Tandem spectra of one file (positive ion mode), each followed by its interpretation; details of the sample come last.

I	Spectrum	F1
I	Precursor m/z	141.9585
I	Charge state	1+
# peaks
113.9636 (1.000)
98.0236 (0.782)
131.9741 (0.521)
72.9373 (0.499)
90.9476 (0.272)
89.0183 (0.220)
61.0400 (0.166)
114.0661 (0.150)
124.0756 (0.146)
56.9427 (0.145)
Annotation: Likely iron adduct ion: FeC3H4NO2+. RT 0.1 min.

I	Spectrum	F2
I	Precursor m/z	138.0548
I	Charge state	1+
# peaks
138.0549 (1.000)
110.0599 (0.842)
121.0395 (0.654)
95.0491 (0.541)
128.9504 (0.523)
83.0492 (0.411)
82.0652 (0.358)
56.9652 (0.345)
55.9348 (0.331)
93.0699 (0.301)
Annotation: Composition C7H8NO2+; not identified further. RT 0.1 min.

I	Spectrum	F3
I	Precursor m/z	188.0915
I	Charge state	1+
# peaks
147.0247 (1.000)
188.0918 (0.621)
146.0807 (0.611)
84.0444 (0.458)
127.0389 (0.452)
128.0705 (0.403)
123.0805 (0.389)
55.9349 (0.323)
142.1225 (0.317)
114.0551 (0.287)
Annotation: Ion formula probably C8H14NO4+. RT 0.1 min.
Fragment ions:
  84.0444 C4H6NO+
  114.0551 C5H8NO2+ loss of C3H6O2
  127.0389 C6H7O3+ loss of C2H7NO
  128.0705 C6H10NO2+ loss of C2H4O2
  146.0807 C6H12NO3+ loss of C2H2O
  188.0918 C8H14NO4+ (precursor)

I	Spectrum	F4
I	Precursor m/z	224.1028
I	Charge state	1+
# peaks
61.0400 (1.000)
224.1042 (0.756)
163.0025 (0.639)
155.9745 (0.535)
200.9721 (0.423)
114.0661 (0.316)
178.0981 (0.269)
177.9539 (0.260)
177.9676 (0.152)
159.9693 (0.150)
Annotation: Ion formula probably C10H14N3O3+. This ion alone may not settle the call. Some main peaks are unassigned, so the spectrum may be mixed. RT 0.1 min.

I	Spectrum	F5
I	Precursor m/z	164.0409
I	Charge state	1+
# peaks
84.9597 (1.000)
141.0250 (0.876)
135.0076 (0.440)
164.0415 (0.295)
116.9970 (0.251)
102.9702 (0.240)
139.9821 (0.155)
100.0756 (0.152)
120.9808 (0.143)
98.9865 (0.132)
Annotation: No confident match or formula. RT 0.1 min.

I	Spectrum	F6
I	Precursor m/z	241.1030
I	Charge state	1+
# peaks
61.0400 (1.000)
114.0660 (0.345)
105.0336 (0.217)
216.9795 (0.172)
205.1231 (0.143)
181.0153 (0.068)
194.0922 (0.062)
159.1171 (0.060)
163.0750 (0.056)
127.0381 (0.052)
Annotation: Ion formula probably C7H17N2O7+. This ion alone may not settle the call. RT 0.1 min.
Fragment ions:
  127.0381 C6H7O3+

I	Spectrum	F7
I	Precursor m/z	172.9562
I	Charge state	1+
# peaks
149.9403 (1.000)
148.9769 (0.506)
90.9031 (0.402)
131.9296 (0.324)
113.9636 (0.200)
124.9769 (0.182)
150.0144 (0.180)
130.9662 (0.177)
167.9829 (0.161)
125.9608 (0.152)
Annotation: Likely inorganic or metal-containing ion. RT 0.1 min.

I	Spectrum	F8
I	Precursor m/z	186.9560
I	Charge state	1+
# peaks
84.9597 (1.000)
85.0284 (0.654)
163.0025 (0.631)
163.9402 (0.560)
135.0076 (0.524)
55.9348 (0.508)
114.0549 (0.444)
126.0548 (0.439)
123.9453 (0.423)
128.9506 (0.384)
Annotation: Likely inorganic or metal-containing ion. RT 0.1 min.

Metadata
Sample origin: Homo sapiens
Instrument: Q Exactive
Study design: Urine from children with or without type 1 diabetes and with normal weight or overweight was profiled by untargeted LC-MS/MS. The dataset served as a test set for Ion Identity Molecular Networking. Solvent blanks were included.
Material: urine
Method: C18 RP-UHPLC, positive mode, Q Exactive
Project: IIN - Seed Urine Data
Repository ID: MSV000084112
